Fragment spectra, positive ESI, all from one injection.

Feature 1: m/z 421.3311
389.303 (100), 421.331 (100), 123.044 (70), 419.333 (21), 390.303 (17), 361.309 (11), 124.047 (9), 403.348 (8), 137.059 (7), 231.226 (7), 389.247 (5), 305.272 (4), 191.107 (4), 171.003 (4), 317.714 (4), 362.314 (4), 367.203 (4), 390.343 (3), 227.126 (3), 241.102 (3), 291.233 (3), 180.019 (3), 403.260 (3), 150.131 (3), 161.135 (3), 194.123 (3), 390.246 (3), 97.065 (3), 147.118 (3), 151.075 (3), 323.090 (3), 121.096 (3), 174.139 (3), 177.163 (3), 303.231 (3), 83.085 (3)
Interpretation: Neutral losses: C2H4O2 to 361.309. Tentative composition C26H45O4+. Retention 10.3 min.

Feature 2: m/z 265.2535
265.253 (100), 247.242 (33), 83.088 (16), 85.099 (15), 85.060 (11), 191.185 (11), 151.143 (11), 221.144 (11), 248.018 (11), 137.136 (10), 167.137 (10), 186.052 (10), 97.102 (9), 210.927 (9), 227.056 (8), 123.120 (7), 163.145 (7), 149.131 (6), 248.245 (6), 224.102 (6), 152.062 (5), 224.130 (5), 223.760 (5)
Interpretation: Neutral losses: H2O to 247.242. Main product ions: 247.242 C18H31+, 97.102 C7H13+. Ion formula C18H33O+; adduct and structure open. Retention 10.4 min.

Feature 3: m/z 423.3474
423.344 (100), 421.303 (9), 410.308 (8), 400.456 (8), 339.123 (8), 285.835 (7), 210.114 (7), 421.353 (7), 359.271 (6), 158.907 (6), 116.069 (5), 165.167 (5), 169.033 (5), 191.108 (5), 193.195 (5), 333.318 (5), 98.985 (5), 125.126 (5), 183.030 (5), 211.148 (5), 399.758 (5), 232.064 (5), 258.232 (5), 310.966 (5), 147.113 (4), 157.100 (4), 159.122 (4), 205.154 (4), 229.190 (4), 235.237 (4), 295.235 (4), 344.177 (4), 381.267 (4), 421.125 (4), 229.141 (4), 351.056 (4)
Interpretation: Tentative composition C24H48NaO4+. This ion alone may not settle the call. Retention 10.4 min.

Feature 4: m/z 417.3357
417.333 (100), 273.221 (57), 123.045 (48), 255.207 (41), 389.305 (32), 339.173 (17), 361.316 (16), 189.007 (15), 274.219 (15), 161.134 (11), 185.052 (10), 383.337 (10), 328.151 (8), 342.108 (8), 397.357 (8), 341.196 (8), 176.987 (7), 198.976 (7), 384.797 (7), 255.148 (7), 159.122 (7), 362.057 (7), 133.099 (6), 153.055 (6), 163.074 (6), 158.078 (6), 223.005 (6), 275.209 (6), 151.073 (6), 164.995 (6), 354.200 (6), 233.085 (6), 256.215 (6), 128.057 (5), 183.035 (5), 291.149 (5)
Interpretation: Neutral losses: C2H4 to 389.305. Fragments: 389.305 C25H41O3+, 273.221 C19H29O+, 153.055 C8H9O3+, 123.045 C7H7O2+. Ion formula C27H45O3+; adduct and structure open. Retention 10.3 min.

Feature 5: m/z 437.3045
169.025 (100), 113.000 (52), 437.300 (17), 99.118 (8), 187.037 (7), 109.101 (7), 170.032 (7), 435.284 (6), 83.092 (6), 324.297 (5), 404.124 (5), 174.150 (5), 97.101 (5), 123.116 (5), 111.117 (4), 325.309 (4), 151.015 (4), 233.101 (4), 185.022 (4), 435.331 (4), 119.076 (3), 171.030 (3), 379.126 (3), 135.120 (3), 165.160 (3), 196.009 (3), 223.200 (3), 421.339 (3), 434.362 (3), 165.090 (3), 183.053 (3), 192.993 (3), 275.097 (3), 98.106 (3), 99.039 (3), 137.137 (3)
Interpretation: Low-mass fragments fit 109.101 C8H13+, 99.118 C7H15+. Candidate ion formulas, none certain: C22H46O6P+ 0.10. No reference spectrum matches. Retention 10.4 min.

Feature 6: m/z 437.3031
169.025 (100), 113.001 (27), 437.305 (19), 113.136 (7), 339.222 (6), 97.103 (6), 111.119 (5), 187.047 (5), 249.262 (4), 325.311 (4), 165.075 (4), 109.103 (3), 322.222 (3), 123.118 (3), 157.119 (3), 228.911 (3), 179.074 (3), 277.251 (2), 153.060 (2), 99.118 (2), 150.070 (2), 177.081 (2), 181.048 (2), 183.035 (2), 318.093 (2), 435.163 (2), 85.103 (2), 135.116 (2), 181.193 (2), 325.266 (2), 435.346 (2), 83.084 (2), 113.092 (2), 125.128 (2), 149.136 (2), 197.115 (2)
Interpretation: Tentative composition C22H46O6P+. Retention 10.4 min.
Chance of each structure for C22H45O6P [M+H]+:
  2-(2-octadec-1-enoxyethoxy)ethyl dihydrogen phosphate, CCCCCCCCCCCCCCCCC=COCCOCCOP(=O)(O)O, p=0.17
  2-[2-[(Z)-octadec-9-enoxy]ethoxy]ethyl dihydrogen phosphate, CCCCCCCCC=CCCCCCCCCOCCOCCOP(=O)(O)O, p=0.11
  CCCCCCCCC=CCCCCCCCCOC(C(CO)OC)P(=O)(O)O, p=0.05
  C=CC(CC)(CCCCO)CCCCOCCCCC(CC)(CC)OP(=O)(O)O, p=0.03
  not listed, p=0.64

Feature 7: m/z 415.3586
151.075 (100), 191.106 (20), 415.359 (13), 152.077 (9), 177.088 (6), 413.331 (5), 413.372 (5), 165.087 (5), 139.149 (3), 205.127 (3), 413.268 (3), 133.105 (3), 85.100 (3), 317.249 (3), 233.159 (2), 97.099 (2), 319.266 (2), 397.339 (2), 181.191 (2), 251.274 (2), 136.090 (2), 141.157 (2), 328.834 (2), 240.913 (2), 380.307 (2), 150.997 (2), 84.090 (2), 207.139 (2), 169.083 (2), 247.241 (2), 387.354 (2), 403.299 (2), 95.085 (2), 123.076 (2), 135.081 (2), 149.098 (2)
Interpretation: Tentative composition C28H47O2+. A better scan would help confirm this. Retention 10.5 min.
Chance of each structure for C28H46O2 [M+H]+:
  CC(C)=CCCC(C)CCCC(C)CCCC1(C)CCc2cc(O)c(C)c(C)c2O1, p=0.14
  CC(=CCCC(C)CCCC1(C)CCc2cc(O)c(C)c(C)c2O1)CCCC(C)C, p=0.08
  CC(=CCCC(C)CCCC1(C)CCc2c(C)c(O)cc(C)c2O1)CCCC(C)C, p=0.06
  CC(=CCCC1(C)CCc2cc(O)c(C)c(C)c2O1)CCCC(C)CCCC(C)C, p=0.06
  CC(C)=CCCC(C)CCCC(C)CCCC1(C)CCc2c(C)c(O)cc(C)c2O1, p=0.04
  not listed, p=0.62

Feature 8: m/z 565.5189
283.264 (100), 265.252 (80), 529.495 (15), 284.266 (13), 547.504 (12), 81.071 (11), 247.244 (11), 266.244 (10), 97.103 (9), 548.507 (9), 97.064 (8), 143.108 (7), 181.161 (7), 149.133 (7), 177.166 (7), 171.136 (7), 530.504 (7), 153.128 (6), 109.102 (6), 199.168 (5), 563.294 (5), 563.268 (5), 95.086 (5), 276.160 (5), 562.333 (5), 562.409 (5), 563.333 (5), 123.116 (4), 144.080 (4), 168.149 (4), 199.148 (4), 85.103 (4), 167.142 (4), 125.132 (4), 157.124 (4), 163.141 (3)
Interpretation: Neutral losses: 2 H2O to 529.495. Ion formula C36H69O4+; adduct and structure open. A better scan would help confirm this. Retention 10.4 min.

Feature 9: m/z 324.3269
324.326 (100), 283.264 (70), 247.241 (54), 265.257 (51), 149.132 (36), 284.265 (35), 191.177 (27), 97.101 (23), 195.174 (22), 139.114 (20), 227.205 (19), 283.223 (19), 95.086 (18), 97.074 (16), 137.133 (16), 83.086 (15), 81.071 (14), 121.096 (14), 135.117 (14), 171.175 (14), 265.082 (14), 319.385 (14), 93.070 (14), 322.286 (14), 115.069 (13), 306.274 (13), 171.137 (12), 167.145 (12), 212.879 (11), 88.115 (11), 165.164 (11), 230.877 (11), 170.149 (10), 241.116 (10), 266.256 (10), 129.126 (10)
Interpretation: Tentative composition C21H42NO+. A better scan would help confirm this. Much of the strong signal is not assigned to this ion. Retention 10.3 min.

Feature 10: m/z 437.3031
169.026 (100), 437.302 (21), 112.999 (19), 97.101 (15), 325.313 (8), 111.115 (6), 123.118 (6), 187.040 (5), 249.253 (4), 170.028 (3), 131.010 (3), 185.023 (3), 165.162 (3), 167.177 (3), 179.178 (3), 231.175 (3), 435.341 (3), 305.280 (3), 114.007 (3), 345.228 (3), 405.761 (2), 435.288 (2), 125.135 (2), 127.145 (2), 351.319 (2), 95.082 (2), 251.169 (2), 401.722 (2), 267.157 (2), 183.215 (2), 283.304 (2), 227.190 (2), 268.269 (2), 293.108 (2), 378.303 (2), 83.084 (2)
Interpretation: Low-mass fragments fit 123.118 C9H15+, 97.101 C7H13+. Candidate ion formulas, none certain: C22H46O6P+ 0.38. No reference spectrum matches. Retention 10.4 min.

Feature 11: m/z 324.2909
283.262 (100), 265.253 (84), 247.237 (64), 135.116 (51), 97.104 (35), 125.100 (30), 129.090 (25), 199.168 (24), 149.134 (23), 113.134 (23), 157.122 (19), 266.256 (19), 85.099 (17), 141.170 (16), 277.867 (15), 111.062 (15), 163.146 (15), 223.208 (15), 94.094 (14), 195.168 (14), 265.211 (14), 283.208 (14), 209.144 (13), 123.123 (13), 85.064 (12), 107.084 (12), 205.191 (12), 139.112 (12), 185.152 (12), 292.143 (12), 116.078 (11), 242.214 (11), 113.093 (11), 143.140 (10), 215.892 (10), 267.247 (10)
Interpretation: Tentative composition C20H38NO2+. Retention 10.4 min.

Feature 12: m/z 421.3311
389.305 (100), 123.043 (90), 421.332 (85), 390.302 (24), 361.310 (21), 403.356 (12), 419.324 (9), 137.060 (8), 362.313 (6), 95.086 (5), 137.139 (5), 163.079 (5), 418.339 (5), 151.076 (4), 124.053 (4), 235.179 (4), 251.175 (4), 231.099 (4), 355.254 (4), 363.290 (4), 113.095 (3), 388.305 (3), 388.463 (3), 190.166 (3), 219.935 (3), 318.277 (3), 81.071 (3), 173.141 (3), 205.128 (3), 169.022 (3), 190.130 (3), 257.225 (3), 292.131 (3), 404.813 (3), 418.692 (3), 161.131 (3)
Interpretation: Neutral losses: CH4O to 389.305, C2H4O2 to 361.310. Tentative composition C26H45O4+. A better scan would help confirm this. Retention 10.3 min.

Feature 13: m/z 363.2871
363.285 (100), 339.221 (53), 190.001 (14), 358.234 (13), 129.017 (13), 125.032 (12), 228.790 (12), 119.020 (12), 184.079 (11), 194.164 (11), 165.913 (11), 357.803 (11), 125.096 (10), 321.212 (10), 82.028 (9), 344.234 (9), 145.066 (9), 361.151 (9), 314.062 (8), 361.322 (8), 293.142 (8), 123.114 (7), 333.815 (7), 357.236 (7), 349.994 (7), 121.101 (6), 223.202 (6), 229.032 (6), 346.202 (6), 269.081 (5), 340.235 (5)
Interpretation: Tentative composition C21H40NaO3+. This ion alone may not settle the call. Much of the strong signal is not assigned to this ion. Retention 10.4 min.

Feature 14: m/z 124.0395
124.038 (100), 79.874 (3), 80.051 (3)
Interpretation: Tentative composition C6H6NO2+. A better scan would help confirm this. Retention 10.3 min.

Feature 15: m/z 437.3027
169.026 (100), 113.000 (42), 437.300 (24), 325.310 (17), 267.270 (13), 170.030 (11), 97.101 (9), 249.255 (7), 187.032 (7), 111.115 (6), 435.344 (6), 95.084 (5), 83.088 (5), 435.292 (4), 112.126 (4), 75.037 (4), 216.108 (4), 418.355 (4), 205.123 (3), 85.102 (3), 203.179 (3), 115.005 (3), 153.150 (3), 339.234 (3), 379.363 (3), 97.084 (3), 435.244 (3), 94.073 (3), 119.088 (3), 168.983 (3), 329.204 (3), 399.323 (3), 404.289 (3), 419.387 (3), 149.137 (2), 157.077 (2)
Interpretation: Low-mass fragments fit 111.115 C8H15+, 97.101 C7H13+. Candidate ion formulas, none certain: C22H46O6P+ 0.47. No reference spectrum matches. Retention 10.4 min.

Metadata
Organism: Mus musculus
Instrument: maXis
Run details: treatment: Streptococcus with PIC; material: cecum
Title: CalTech murine model autism study
